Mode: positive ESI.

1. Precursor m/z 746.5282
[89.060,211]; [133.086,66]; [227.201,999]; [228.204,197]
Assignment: Likely CCCCCCCCCCCC(=O)OCCOCCOCCOCCOCCOCCOCCOCCOCCOCCOCCOCCO or a close isomer (C36H72O14, [M+NH4]+). Class: Fatty Acyls. Eluted at 16.6 min.
Peaks:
- 89.060 C4H9O2+
- 227.201 C14H27O2+
Possible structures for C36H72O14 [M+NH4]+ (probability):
- CCCCCCCCCCCC(=O)OCCOCCOCCOCCOCCOCCOCCOCCOCCOCCOCCOCCO, p=71%
- none of these, p=29%

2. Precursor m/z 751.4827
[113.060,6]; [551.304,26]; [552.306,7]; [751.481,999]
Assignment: [M+Na]+ of C36H72O14; a weak lead is CCCCCCCCCCCC(=O)OCCOCCOCCOCCOCCOCCOCCOCCOCCOCCOCCOCCO or something close to it. Class: Fatty Acyls. This ion alone may not settle the call. Eluted at 16.6 min.
Peaks:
- 113.060 C6H9O2+
- 551.304 C24H48NaO12+
- 751.481 precursor

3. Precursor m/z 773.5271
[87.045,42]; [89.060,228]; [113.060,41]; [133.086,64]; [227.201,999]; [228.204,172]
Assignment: Likely CCCCCCCCCCCC(=O)OCCOCCOCCOCCOCCOCCOCCOCCOCCOCCOCCOCCOCCO or a close isomer (C38H76O15, [M+H]+). Class: Fatty Acyls. Eluted at 16.6 min.
Peaks:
- 87.045 C4H7O2+
- 89.060 C4H9O2+
- 113.060 C6H9O2+
- 227.201 C14H27O2+
Possible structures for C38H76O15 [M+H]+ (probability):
- CCCCCCCCCCCC(=O)OCCOCCOCCOCCOCCOCCOCCOCCOCCOCCOCCOCCOCCO, p=72%
- none of these, p=28%

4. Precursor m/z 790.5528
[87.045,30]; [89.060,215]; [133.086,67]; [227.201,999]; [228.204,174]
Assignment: Likely CCCCCCCCCCCC(=O)OCCOCCOCCOCCOCCOCCOCCOCCOCCOCCOCCOCCOCCO or a close isomer (C38H76O15, [M+NH4]+). Eluted at 16.5 min.
Peaks:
- 89.060 C4H9O2+
- 227.201 C14H27O2+
Possible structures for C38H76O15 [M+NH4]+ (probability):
- CCCCCCCCCCCC(=O)OCCOCCOCCOCCOCCOCCOCCOCCOCCOCCOCCOCCOCCO, p=73%
- none of these, p=27%

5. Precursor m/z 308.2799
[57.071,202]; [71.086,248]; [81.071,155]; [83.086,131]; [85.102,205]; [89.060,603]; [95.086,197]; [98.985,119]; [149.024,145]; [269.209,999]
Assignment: The ion is C16H38NO4+. This ion alone may not settle the call. Eluted at 16.6 min.
Peaks:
- 57.071 C4H9+
- 71.086 C5H11+
- 81.071 C6H9+
- 83.086 C6H11+
- 85.102 C6H13+
- 95.086 C7H11+

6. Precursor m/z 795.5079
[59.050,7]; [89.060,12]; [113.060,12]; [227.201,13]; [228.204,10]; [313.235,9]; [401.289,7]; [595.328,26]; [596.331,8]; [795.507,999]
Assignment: The ion is C38H76NaO15+. Class: Fatty Acyls. This ion alone may not settle the call. Eluted at 16.5 min.
Peaks:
- 59.050 C3H7O+
- 89.060 C4H9O2+
- 113.060 C6H9O2+
- 227.201 C14H27O2+
- 313.235 C16H34NaO4+
- 401.289 C20H42NaO6+
- 795.507 precursor

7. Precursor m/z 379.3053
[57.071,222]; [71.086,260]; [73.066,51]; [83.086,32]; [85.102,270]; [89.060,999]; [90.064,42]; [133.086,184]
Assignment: [M+H]+ of C20H42O6; a weak lead is 2-[2-[2-[2-(2-decoxyethoxy)ethoxy]ethoxy]ethoxy]ethanol, CCCCCCCCCCOCCOCCOCCOCCOCCO or something close to it. Class: Organooxygen compounds. Eluted at 16.5 min.
Peaks:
- 57.071 C4H9+
- 71.086 C5H11+
- 73.066 C4H9O+
- 85.102 C6H13+
- 89.060 C4H9O2+
Possible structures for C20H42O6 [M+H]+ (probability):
- 2-[2-[2-[2-(2-decoxyethoxy)ethoxy]ethoxy]ethoxy]ethanol, CCCCCCCCCCOCCOCCOCCOCCOCCO, p=63%
- CCCCCCC(C)CCOCCOCCOCCOCCOCCO, p=3%
- none of these, p=34%

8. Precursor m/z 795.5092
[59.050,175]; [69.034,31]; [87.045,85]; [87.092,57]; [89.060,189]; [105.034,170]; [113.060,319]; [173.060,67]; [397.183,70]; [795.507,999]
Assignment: [M+Na]+ of C38H76O15; a weak lead is CCCCCCCCCCCC(=O)OCCOCCOCCOCCOCCOCCOCCOCCOCCOCCOCCOCCOCCO or something close to it. This ion alone may not settle the call. Eluted at 16.6 min.
Peaks:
- 59.050 C3H7O+
- 69.034 C4H5O+
- 87.045 C4H7O2+
- 89.060 C4H9O2+
- 105.034 C7H5O+
- 113.060 C6H9O2+
- 173.060 C11H9O2+
- 795.507 precursor

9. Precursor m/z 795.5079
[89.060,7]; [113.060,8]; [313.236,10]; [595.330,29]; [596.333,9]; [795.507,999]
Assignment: [M+Na]+ of C38H76O15; a weak lead is CCCCCCCCCCCC(=O)OCCOCCOCCOCCOCCOCCOCCOCCOCCOCCOCCOCCOCCO or something close to it. Class: Fatty Acyls. This ion alone may not settle the call. Eluted at 16.5 min.
Peaks:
- 89.060 C4H9O2+
- 113.060 C6H9O2+
- 313.236 C16H34NaO4+
- 595.330 C26H52NaO13+
- 795.507 precursor

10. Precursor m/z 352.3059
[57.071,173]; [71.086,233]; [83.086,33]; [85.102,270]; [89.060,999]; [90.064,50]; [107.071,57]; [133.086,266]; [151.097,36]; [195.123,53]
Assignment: [M+NH4]+ of C18H38O5; a weak lead is 2-[2-[2-(2-decoxyethoxy)ethoxy]ethoxy]ethanol, CCCCCCCCCCOCCOCCOCCOCCO or something close to it. Eluted at 16.5 min.
Peaks:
- 57.071 C4H9+
- 71.086 C5H11+
- 85.102 C6H13+
- 107.071 C4H11O3+
- 195.123 C8H19O5+
Possible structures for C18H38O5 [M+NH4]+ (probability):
- 2-[2-[2-(2-decoxyethoxy)ethoxy]ethoxy]ethanol, CCCCCCCCCCOCCOCCOCCOCCO, p=47%
- 2-[2-[2-[2-(8-methylnonoxy)ethoxy]ethoxy]ethoxy]ethanol, CC(C)CCCCCCCOCCOCCOCCOCCO, p=8%
- none of these, p=45%

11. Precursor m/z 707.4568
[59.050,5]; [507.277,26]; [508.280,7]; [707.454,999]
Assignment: Likely CCCCCCCCCCCC(=O)OCCOCCOCCOCCOCCOCCOCCOCCOCCOCCOCCO or a close isomer (C34H68O13, [M+Na]+). Class: Fatty Acyls. This ion alone may not settle the call. Eluted at 16.7 min.
Peaks:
- 59.050 C3H7O+
- 507.277 C22H44NaO11+
- 707.454 precursor

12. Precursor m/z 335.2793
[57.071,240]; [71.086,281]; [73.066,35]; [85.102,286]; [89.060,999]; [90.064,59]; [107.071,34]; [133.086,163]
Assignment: [M+H]+ of C18H38O5; a weak lead is 2-[2-[2-(2-decoxyethoxy)ethoxy]ethoxy]ethanol, CCCCCCCCCCOCCOCCOCCOCCO or something close to it. Class: Organooxygen compounds. Eluted at 16.5 min.
Peaks:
- 57.071 C4H9+
- 71.086 C5H11+
- 85.102 C6H13+
Possible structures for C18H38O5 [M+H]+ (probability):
- 2-[2-[2-(2-decoxyethoxy)ethoxy]ethoxy]ethanol, CCCCCCCCCCOCCOCCOCCOCCO, p=55%
- none of these, p=45%

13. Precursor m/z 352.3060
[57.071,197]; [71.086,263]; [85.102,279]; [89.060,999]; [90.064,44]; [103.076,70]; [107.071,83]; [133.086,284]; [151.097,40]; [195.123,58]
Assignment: [M+NH4]+ of C18H38O5; a weak lead is 2-[2-[2-(2-decoxyethoxy)ethoxy]ethoxy]ethanol, CCCCCCCCCCOCCOCCOCCOCCO or something close to it. Class: Organooxygen compounds. Eluted at 16.6 min.
Peaks:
- 57.071 C4H9+
- 71.086 C5H11+
- 85.102 C6H13+
- 103.076 C5H11O2+
- 107.071 C4H11O3+
- 151.097 C6H15O4+
- 195.123 C8H19O5+
Possible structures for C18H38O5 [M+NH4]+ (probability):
- 2-[2-[2-(2-decoxyethoxy)ethoxy]ethoxy]ethanol, CCCCCCCCCCOCCOCCOCCOCCO, p=46%
- 2-[2-[2-[2-(8-methylnonoxy)ethoxy]ethoxy]ethoxy]ethanol, CC(C)CCCCCCCOCCOCCOCCOCCO, p=8%
- none of these, p=46%

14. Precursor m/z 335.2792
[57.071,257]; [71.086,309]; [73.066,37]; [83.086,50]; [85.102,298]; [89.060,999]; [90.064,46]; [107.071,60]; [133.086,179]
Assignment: [M+H]+ of C18H38O5; a weak lead is 2-[2-[2-(2-decoxyethoxy)ethoxy]ethoxy]ethanol, CCCCCCCCCCOCCOCCOCCOCCO or something close to it. Class: Organooxygen compounds. Eluted at 16.6 min.
Peaks:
- 57.071 C4H9+
- 71.086 C5H11+
- 83.086 C6H11+
- 85.102 C6H13+
- 107.071 C4H11O3+
Possible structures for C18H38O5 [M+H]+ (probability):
- 2-[2-[2-(2-decoxyethoxy)ethoxy]ethoxy]ethanol, CCCCCCCCCCOCCOCCOCCOCCO, p=54%
- none of these, p=46%

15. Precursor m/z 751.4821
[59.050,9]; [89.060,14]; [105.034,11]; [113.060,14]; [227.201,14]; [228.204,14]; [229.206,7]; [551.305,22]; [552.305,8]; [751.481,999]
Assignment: Best ion formula, uncertain: C36H72NaO14+. Eluted at 16.7 min.
Peaks:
- 59.050 C3H7O+
- 89.060 C4H9O2+
- 105.034 C7H5O+
- 113.060 C6H9O2+
- 227.201 C14H27O2+
- 551.305 C24H48NaO12+
- 751.481 precursor
Possible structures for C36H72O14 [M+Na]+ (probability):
- CCCCCCCCCCCC(=O)OCCOCCOCCOCCOCCOCCOCCOCCOCCOCCOCCOCCO, p=40%
- none of these, p=60%

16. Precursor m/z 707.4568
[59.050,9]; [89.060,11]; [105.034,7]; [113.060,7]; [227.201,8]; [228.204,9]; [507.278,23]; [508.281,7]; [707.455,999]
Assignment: [M+Na]+ of C34H68O13; a weak lead is CCCCCCCCCCCC(=O)OCCOCCOCCOCCOCCOCCOCCOCCOCCOCCOCCO or something close to it. This ion alone may not settle the call. Eluted at 16.6 min.
Peaks:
- 59.050 C3H7O+
- 89.060 C4H9O2+
- 105.034 C7H5O+
- 113.060 C6H9O2+
- 227.201 C14H27O2+
- 507.278 C22H44NaO11+
- 707.455 precursor

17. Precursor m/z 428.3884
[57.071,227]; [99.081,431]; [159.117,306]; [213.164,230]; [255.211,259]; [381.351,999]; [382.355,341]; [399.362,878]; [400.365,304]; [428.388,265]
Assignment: Tentative formulas, best first: C29H50NO+ (81% of fragment height). Top candidate: [M+H]+ of C29H49NO. Assuming C29H50NO+: assigned ions: 399.362 C28H47O+, 381.351 C28H45+, 255.211 C19H27+, 213.164 C16H21+, 159.117 C12H15+, 99.081 C6H11O+, 57.071 C4H9+. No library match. Eluted at 16.5 min.

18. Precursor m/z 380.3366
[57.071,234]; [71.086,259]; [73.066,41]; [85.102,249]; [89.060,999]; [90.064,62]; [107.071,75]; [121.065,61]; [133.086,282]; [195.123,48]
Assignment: [M+NH4]+ of C20H42O5; a weak lead is 3,6,9,12-Tetraoxatetracosan-1-ol, CCCCCCCCCCCCOCCOCCOCCOCCO or something close to it. Class: Organooxygen compounds. Eluted at 16.5 min.
Peaks:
- 57.071 C4H9+
- 71.086 C5H11+
- 73.066 C4H9O+
- 85.102 C6H13+
- 107.071 C4H11O3+
- 121.065 C8H9O+
- 195.123 C8H19O5+
Possible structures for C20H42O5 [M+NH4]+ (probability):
- 3,6,9,12-Tetraoxatetracosan-1-ol, CCCCCCCCCCCCOCCOCCOCCOCCO, p=60%
- 2-[2-[2-[2-(5-methylundecoxy)ethoxy]ethoxy]ethoxy]ethanol, CCCCCCC(C)CCCCOCCOCCOCCOCCO, p=5%
- none of these, p=35%

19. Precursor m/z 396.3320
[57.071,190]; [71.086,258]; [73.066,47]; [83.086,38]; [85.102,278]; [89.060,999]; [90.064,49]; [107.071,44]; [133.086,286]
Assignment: [M+NH4]+ of C20H42O6; a weak lead is 2-[2-[2-[2-(2-decoxyethoxy)ethoxy]ethoxy]ethoxy]ethanol, CCCCCCCCCCOCCOCCOCCOCCOCCO or something close to it. Eluted at 16.5 min.
Peaks:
- 57.071 C4H9+
- 71.086 C5H11+
- 73.066 C4H9O+
- 85.102 C6H13+
- 89.060 C4H9O2+
- 107.071 C4H11O3+
Possible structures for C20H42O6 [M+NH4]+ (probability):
- 2-[2-[2-[2-(2-decoxyethoxy)ethoxy]ethoxy]ethoxy]ethanol, CCCCCCCCCCOCCOCCOCCOCCOCCO, p=18%
- none of these, p=82%

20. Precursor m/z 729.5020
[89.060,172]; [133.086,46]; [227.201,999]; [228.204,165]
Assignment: Likely CCCCCCCCCCCC(=O)OCCOCCOCCOCCOCCOCCOCCOCCOCCOCCOCCOCCO or a close isomer (C36H72O14, [M+H]+). Eluted at 16.6 min.
Peaks:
- 89.060 C4H9O2+
- 227.201 C14H27O2+
Possible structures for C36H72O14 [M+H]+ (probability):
- CCCCCCCCCCCC(=O)OCCOCCOCCOCCOCCOCCOCCOCCOCCOCCOCCOCCO, p=74%
- none of these, p=26%

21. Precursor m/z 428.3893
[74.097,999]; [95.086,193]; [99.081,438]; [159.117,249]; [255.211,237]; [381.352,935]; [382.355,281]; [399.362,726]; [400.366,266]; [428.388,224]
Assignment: Tentative formulas, best first: C29H50NO+ (90% of fragment height). Top candidate: [M+H]+ of C29H49NO. Assuming C29H50NO+: main product ions: 399.362 C28H47O+, 381.352 C28H45+, 255.211 C19H27+, 159.117 C12H15+, 99.081 C6H11O+, 95.086 C7H11+, 74.097 C4H12N+. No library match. Eluted at 16.6 min.

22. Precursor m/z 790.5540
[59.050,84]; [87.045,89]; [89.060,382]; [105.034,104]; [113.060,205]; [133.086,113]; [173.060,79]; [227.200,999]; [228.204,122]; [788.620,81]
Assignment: [M+NH4]+ of C38H76O15; a weak lead is CCCCCCCCCCCC(=O)OCCOCCOCCOCCOCCOCCOCCOCCOCCOCCOCCOCCOCCO or something close to it. This scan alone may not settle the call. Eluted at 16.6 min.
Peaks:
- 59.050 C3H7O+
- 87.045 C4H7O2+
- 89.060 C4H9O2+
- 105.034 C7H5O+
- 113.060 C6H9O2+
- 173.060 C11H9O2+
- 227.200 C14H27O2+
Possible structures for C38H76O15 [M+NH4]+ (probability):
- CCCCCCCCCCCC(=O)OCCOCCOCCOCCOCCOCCOCCOCCOCCOCCOCCOCCOCCO, p=61%
- none of these, p=39%

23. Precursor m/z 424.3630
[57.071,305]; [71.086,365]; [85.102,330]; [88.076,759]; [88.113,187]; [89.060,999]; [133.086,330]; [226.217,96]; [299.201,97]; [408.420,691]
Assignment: The ion is C22H50NO6+. Class: Organooxygen compounds. This scan alone may not settle the call. Eluted at 16.5 min.
Peaks:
- 57.071 C4H9+
- 71.086 C5H11+
- 85.102 C6H13+
- 226.217 C14H28NO+

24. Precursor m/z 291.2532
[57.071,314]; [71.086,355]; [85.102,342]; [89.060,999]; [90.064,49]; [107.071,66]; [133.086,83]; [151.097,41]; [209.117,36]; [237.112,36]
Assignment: [M+H]+ of C16H34O4; a weak lead is 2-[2-(2-decoxyethoxy)ethoxy]ethanol, CCCCCCCCCCOCCOCCOCCO or something close to it. Class: Organooxygen compounds. Eluted at 16.6 min.
Peaks:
- 57.071 C4H9+
- 71.086 C5H11+
- 85.102 C6H13+
- 107.071 C4H11O3+
- 151.097 C6H15O4+
Possible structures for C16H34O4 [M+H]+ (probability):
- 2-[2-(2-decoxyethoxy)ethoxy]ethanol, CCCCCCCCCCOCCOCCOCCO, p=54%
- 2-[2-(2-decan-2-yloxyethoxy)ethoxy]ethanol, CCCCCCCCC(C)OCCOCCOCCO, p=4%
- none of these, p=42%

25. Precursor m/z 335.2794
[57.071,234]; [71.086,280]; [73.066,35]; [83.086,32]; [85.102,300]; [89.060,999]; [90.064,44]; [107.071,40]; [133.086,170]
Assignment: [M+H]+ of C18H38O5; a weak lead is 2-[2-[2-(2-decoxyethoxy)ethoxy]ethoxy]ethanol, CCCCCCCCCCOCCOCCOCCOCCO or something close to it. Class: Organooxygen compounds. Eluted at 16.5 min.
Peaks:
- 57.071 C4H9+
- 71.086 C5H11+
- 85.102 C6H13+
- 107.071 C4H11O3+
Possible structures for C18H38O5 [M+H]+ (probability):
- 2-[2-[2-(2-decoxyethoxy)ethoxy]ethoxy]ethanol, CCCCCCCCCCOCCOCCOCCOCCO, p=55%
- none of these, p=45%

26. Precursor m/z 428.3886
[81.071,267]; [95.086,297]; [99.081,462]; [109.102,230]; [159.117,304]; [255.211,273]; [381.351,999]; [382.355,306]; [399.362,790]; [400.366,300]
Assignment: Tentative formulas, best first: C29H50NO+ (89% of fragment height). Top candidate: [M+H]+ of C29H49NO. Assuming C29H50NO+: peaks explained: 399.362 C28H47O+, 381.351 C28H45+, 255.211 C19H27+, 159.117 C12H15+, 109.102 C8H13+, 99.081 C6H11O+, 95.086 C7H11+, 81.071 C6H9+. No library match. Eluted at 16.5 min.

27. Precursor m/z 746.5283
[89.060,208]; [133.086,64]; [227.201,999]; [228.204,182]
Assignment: Likely CCCCCCCCCCCC(=O)OCCOCCOCCOCCOCCOCCOCCOCCOCCOCCOCCOCCO or a close isomer (C36H72O14, [M+NH4]+). Class: Fatty Acyls. Eluted at 16.6 min.
Peaks:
- 89.060 C4H9O2+
- 227.201 C14H27O2+
Possible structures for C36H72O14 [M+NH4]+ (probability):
- CCCCCCCCCCCC(=O)OCCOCCOCCOCCOCCOCCOCCOCCOCCOCCOCCOCCO, p=71%
- none of these, p=29%

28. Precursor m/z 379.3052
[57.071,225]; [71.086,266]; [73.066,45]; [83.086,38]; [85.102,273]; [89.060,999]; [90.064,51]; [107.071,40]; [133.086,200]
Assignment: [M+H]+ of C20H42O6; a weak lead is 2-[2-[2-[2-(2-decoxyethoxy)ethoxy]ethoxy]ethoxy]ethanol, CCCCCCCCCCOCCOCCOCCOCCOCCO or something close to it. Class: Organooxygen compounds. Eluted at 16.5 min.
Peaks:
- 57.071 C4H9+
- 71.086 C5H11+
- 73.066 C4H9O+
- 85.102 C6H13+
- 89.060 C4H9O2+
Possible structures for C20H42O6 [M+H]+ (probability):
- 2-[2-[2-[2-(2-decoxyethoxy)ethoxy]ethoxy]ethoxy]ethanol, CCCCCCCCCCOCCOCCOCCOCCOCCO, p=63%
- CCCCCCC(C)CCOCCOCCOCCOCCOCCO, p=3%
- none of these, p=34%

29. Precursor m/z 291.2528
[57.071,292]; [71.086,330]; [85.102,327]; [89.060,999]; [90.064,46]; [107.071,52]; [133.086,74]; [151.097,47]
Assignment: [M+H]+ of C16H34O4; a weak lead is 2-[2-(2-decoxyethoxy)ethoxy]ethanol, CCCCCCCCCCOCCOCCOCCO or something close to it. Class: Organooxygen compounds. Eluted at 16.5 min.
Peaks:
- 57.071 C4H9+
- 71.086 C5H11+
- 85.102 C6H13+
- 107.071 C4H11O3+
- 151.097 C6H15O4+
Possible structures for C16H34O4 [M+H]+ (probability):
- 2-[2-(2-decoxyethoxy)ethoxy]ethanol, CCCCCCCCCCOCCOCCOCCO, p=54%
- 2-[2-(2-decan-2-yloxyethoxy)ethoxy]ethanol, CCCCCCCCC(C)OCCOCCOCCO, p=4%
- none of these, p=42%

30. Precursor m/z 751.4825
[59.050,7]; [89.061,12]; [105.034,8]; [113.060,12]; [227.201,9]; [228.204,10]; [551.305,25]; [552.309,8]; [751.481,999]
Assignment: Best ion formula, uncertain: C36H72NaO14+. Eluted at 16.6 min.
Peaks:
- 59.050 C3H7O+
- 89.061 C4H9O2+
- 105.034 C7H5O+
- 113.060 C6H9O2+
- 227.201 C14H27O2+
- 551.305 C24H48NaO12+
- 751.481 precursor
Possible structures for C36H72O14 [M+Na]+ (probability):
- CCCCCCCCCCCC(=O)OCCOCCOCCOCCOCCOCCOCCOCCOCCOCCOCCOCCO, p=40%
- none of these, p=60%

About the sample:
Organism: Theonella swinhoei
Acquired on: Q Exactive
Strain: yellow chemotype
Dataset: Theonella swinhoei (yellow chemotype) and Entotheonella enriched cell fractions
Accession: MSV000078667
